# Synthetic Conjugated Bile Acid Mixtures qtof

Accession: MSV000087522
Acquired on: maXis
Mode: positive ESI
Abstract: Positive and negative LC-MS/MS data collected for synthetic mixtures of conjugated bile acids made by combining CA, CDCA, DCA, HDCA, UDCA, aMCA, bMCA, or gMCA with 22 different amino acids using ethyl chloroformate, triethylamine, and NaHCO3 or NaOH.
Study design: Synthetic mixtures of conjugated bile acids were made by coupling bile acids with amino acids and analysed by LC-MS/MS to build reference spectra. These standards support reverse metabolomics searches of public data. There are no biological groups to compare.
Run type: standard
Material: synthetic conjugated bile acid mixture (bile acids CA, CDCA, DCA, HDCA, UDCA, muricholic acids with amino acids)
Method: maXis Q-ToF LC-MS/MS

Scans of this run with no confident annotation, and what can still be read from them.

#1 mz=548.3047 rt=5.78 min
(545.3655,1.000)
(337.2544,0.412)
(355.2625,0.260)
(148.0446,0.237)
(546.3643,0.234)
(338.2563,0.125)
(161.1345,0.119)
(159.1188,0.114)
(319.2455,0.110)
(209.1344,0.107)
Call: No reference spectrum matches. Formula: undetermined. By mass alone: 161.1345 C12H17+, 159.1188 C12H15+.

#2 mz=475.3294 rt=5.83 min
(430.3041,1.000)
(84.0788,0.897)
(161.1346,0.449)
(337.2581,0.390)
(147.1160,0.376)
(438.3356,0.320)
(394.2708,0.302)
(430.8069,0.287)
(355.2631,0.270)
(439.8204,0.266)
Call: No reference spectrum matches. Formula: undetermined.

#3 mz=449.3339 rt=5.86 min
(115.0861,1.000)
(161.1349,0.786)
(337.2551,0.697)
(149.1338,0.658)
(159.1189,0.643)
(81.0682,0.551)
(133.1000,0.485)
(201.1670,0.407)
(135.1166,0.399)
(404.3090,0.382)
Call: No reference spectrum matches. Formula: undetermined. By mass alone: 159.1189 C12H15+, 149.1338 C11H17+, 115.0861 C5H11N2O+.

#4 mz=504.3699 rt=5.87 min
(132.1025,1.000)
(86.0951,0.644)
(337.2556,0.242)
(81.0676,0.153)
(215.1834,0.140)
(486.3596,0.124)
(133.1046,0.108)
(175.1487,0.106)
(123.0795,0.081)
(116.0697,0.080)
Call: Ion formula C30H50NO5+; adduct and structure open.

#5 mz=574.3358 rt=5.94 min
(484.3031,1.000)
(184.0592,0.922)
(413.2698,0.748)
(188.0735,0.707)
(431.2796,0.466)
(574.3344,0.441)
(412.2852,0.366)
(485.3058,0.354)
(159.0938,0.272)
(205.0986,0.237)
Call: Best ion formula, uncertain: C30H49NNaO8+. Confidence 0.61.
Fragment ions: 184.0592: C6H11NNaO4+ | 412.2852: C24H39NNaO3+ | 574.3344: C30H49NNaO8+ (precursor)

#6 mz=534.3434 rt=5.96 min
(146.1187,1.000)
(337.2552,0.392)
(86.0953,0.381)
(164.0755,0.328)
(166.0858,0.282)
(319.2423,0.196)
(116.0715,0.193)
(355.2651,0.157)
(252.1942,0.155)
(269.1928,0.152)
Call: Best ion formula, uncertain: C30H48NO7+. Confidence 0.52.
Fragment ions: 116.0715: C5H10NO2+ | 146.1187: C7H16NO2+ | 166.0858: C9H12NO2+ | 269.1928: C19H25O+ | 337.2552: C24H33O+ | 355.2651: C24H35O2+

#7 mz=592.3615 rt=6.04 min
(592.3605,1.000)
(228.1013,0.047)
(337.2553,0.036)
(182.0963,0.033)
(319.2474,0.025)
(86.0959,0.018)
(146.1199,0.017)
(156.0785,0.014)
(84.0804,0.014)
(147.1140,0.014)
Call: C34H51NNaO6+; most likely C34H51NO6 as [M+Na]+. No structure assigned. This ion alone may not settle the call. Confidence 0.79.
Fragment ions: 84.0804: C5H10N+ | 86.0959: C5H12N+ | 156.0785: C9H11NNa+ | 319.2474: C17H35O5+ | 337.2553: C24H33O+

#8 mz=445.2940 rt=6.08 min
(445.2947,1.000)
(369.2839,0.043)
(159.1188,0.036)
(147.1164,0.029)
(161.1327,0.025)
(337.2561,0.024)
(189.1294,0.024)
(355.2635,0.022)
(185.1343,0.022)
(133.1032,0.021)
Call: Best ion formula, uncertain: C25H42NaO5+. Confidence 0.56.
Candidates for C25H42O5 [M+Na]+, with the chance of each: Cholic Acid, Methyl Ester, COC(=O)CCC(C)C1CCC2C3C(O)CC4CC(O)CCC4(C)C3CC(O)C12C, p=0.24 | COC(=O)CCC(C)C1CC(O)C2C3C(O)CC4CC(O)CCC4(C)C3CCC12C, p=0.06 | COC(=O)CCC(C)C1CCC2C3C(O)C(O)C4CC(O)CCC4(C)C3CCC12C, p=0.04 | other, p=0.66
Fragment ions: 159.1188: C12H15+ | 161.1327: C12H17+ | 185.1343: C14H17+ | 189.1294: C13H17O+ | 337.2561: C24H33O+ | 445.2947: C25H42NaO5+ (precursor)

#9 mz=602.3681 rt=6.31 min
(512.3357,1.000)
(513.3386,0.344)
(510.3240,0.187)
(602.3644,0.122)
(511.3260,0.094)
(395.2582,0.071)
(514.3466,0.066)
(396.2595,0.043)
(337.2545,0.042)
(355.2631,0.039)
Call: Best ion formula, uncertain: C32H53NNaO8+. This ion alone may not settle the call. Confidence 0.59.
Fragment ions: 395.2582: C24H36NaO3+ | 396.2595: C18H38NO8+ | 602.3644: C32H53NNaO8+ (precursor)

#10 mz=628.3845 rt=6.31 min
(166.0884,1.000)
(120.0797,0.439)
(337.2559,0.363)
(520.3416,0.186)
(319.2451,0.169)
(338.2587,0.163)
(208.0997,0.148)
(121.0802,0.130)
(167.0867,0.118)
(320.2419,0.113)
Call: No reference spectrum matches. Formula: undetermined. By mass alone: 166.0884 C9H12NO2+.

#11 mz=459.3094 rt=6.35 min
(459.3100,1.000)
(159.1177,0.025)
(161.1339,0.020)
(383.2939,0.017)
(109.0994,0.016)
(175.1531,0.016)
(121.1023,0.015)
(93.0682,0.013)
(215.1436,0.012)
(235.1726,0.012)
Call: Best ion formula, uncertain: C26H44NaO5+. This scan alone may not settle the call. Confidence 0.78.
Candidates for C26H44O5 [M+Na]+, with the chance of each: CC(CCCCC(=O)O)C1CCC2C3C(O)C(O)C4CC(O)CCC4(C)C3CCC12C, p=0.28 | CCC1C(O)C2C(CC(O)C3(C)C(C(C)CCC(=O)O)CCC23)C2(C)CCC(O)CC12, p=0.08 | CCC1C(O)C2C3CCC(C(C)CCC(=O)O)C3(C)CC(O)C2C2(C)CCC(O)CC12, p=0.05 | CCC1C(O)C2C(CCC3(C)C2CC(O)C3C(C)CCC(=O)O)C2(C)CCC(O)CC12, p=0.04 | other, p=0.55
Fragment ions: 121.1023: C9H13+ | 159.1177: C12H15+ | 161.1339: C12H17+ | 215.1436: C15H19O+ | 459.3100: C26H44NaO5+ (precursor)

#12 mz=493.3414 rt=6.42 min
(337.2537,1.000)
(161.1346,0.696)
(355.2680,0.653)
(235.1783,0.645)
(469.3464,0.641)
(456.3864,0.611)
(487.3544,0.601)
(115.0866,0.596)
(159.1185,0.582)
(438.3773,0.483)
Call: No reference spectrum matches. Formula: undetermined. By mass alone: 161.1346 C12H17+, 159.1185 C12H15+, 115.0866 C5H11N2O+.

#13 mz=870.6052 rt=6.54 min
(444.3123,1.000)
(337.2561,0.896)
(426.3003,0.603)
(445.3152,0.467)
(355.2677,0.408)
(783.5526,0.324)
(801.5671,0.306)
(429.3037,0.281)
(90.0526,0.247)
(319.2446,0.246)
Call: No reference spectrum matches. Formula: undetermined.

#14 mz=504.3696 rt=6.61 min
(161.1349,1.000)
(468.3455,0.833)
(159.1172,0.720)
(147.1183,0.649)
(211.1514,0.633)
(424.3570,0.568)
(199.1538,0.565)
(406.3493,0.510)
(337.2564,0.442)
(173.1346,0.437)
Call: Ion formula C30H50NO5+; adduct and structure open. Class: Steroids and steroid derivatives. Confidence 0.98.
Fragment ions: 147.1183: C11H15+ | 159.1172: C12H15+ | 173.1346: C13H17+ | 406.3493: C29H44N+

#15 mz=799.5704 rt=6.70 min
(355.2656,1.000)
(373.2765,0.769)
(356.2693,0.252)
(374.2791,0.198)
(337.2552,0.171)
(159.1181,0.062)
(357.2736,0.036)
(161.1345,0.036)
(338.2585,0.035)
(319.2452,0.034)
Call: Best ion formula, uncertain: C48H79O9+. This scan alone may not settle the call. Confidence 0.61.
Candidates for C48H78O9 [M+H]+, with the chance of each: CC(CCC(=O)OC1CCC2(C)C(C1)CC(O)C1C2CC(O)C2(C)C(C(C)CCC(=O)O)CCC12)C1CCC2C3C(O)CC4CC(O)CCC4(C)C3CC(O)C12C, p=0.21 | CC(CCC(=O)OC(=O)CCC(C)C1CCC2C3C(O)CC4CC(O)CCC4(C)C3CC(O)C12C)C1CCC2C3C(O)CC4CC(O)CCC4(C)C3CC(O)C12C, p=0.18 | other, p=0.61
Fragment ions: 159.1181: C12H15+ | 337.2552: C24H33O+ | 355.2656: C24H35O2+ | 373.2765: C24H37O3+

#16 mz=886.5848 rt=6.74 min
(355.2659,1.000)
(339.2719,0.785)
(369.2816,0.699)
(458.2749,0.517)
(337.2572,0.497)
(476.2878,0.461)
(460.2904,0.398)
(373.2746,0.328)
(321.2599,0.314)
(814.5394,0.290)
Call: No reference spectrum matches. Formula: undetermined.

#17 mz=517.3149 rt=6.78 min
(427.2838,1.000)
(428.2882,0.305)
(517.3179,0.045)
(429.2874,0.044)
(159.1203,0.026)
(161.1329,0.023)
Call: Best ion formula, uncertain: C28H46NaO7+. Confidence 0.82.
Candidates for C28H46O7 [M+Na]+, with the chance of each: CCOC(=O)OC1CCC2(C)C(C1)CC(O)C1C2CC(O)C2(C)C(C(C)CCC(=O)OC)CCC12, p=0.44 | other, p=0.56

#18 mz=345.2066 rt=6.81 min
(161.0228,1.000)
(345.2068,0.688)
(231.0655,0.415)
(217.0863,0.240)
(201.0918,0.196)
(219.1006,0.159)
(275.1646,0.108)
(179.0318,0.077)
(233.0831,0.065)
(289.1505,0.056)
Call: Best ion formula, uncertain: C21H29O4+. This scan alone may not settle the call.

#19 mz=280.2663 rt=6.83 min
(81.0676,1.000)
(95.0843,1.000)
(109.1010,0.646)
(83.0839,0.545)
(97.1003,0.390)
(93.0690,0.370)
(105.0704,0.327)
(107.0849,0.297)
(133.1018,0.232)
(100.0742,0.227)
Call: Ion formula C18H34NO+; adduct and structure open. This scan alone may not settle the call.

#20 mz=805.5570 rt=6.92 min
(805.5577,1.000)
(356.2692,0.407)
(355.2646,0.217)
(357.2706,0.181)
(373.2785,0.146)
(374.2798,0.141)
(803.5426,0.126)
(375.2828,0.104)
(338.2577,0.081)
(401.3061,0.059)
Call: Best ion formula, uncertain: C48H78NaO8+. This ion alone may not settle the call. Confidence 0.71.
Fragment ions: 373.2785: C24H37O3+ | 805.5577: C48H78NaO8+ (precursor)

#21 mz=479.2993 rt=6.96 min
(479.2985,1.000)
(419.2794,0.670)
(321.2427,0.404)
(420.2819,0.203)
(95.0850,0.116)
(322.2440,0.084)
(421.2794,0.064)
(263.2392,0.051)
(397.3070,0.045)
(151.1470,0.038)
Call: Best ion formula, uncertain: C25H44NaO7+. Confidence 0.52.
Fragment ions: 95.0850: C7H11+ | 263.2392: C18H31O+ | 419.2794: C23H40NaO5+ | 479.2985: C25H44NaO7+ (precursor)

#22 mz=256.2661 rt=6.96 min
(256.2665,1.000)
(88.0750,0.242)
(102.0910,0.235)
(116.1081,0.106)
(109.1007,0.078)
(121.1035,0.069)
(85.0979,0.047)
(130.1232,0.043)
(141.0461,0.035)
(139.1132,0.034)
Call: C16H34NO+; most likely C16H33NO as [M+H]+. No structure assigned. This scan alone may not settle the call. Confidence 0.74.
Fragment ions: 88.0750: C4H10NO+ | 102.0910: C5H12NO+ | 109.1007: C8H13+ | 116.1081: C6H14NO+ | 130.1232: C7H16NO+ | 139.1132: C9H15O+ | 256.2665: C16H34NO+ (precursor)

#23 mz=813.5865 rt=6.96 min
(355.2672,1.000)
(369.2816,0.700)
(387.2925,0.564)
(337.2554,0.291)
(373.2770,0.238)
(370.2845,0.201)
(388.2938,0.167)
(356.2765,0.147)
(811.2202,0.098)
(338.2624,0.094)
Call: Tentatively COC(=O)CCC(C)C1CCC2C3C(O)CC4CC(OC(=O)CCC(C)C5CCC6C7C(O)CC8CC(O)CCC8(C)C7CC(O)C56C)CCC4(C)C3CC(O)C12C or a related isomer (C49H80O9, [M+H]+). Confidence 0.50.
Candidates for C49H80O9 [M+H]+, with the chance of each: COC(=O)CCC(C)C1CCC2C3C(O)CC4CC(OC(=O)CCC(C)C5CCC6C7C(O)CC8CC(O)CCC8(C)C7CC(O)C56C)CCC4(C)C3CC(O)C12C, p=0.40 | CCCC(C)C1CCC2C3C(O)CC4(C(=O)OC5CCC6(C)C(C5)CC(O)C5C6CC(O)C6(C)C(C(C)CCC(=O)O)CCC56)CC(O)CCC4(C)C3CC(O)C12C, p=0.27 | other, p=0.33
Fragment ions: 337.2554: C24H33O+ | 355.2672: C24H35O2+ | 369.2816: C25H37O2+ | 373.2770: C24H37O3+ | 387.2925: C25H39O3+

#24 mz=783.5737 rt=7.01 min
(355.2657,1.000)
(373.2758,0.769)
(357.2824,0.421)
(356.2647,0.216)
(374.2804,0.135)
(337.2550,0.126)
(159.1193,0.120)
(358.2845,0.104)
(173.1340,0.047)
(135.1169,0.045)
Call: Best ion formula, uncertain: C48H79O8+. Confidence 0.70.
Candidates for C48H78O8 [M+H]+, with the chance of each: CC(CCC(=O)O)C1CCC2C3C(O)CC4CC(OC(=O)CCC(C)C5CCC6C7C(O)CC8CC(O)CCC8(C)C7CC(O)C56C)CCC4(C)C3CCC12C, p=0.40 | CC(CCC(=O)OC1CCC2(C)C(C1)CC(O)C1C2CC(O)C2(C)C(C(C)CCC(=O)O)CCC12)C1CCC2C3CCC4CC(O)CCC4(C)C3CC(O)C12C, p=0.06 | CC(CCC(=O)OC1CCC2(C)C(C1)CC(O)C1C2CC(O)C2(C)C(C(C)CCC(=O)O)CCC12)C1CCC2C3C(O)CC4CC(O)CCC4(C)C3CCC12C, p=0.05 | other, p=0.49
Fragment ions: 135.1169: C10H15+ | 173.1340: C13H17+ | 337.2550: C24H33O+ | 355.2657: C24H35O2+ | 357.2824: C24H37O2+ | 373.2758: C24H37O3+

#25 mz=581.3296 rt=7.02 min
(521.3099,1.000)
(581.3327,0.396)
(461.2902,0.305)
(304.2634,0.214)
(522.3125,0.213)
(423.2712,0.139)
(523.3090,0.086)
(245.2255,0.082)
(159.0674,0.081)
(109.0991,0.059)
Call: C29H50NaO10+; most likely C29H50O10 as [M+Na]+. No structure assigned. This scan alone may not settle the call. Confidence 0.93.
Fragment ions: 423.2712: C22H40NaO6+ | 521.3099: C27H46NaO8+ | 581.3327: C29H50NaO10+ (precursor)
